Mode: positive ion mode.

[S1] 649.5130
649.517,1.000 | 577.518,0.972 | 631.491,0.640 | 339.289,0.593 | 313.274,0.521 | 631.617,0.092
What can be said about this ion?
Ion formula probably C41H70NaO4+. This ion alone may not settle the call. Elutes at 7.9 min.

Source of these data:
Organism: Rattus norvegicus
Preparation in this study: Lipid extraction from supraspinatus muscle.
Sample: setting: right shoulder; material: supraspinatus muscle; time: 60 days after surgery; health: rotator cuff tear
Dataset: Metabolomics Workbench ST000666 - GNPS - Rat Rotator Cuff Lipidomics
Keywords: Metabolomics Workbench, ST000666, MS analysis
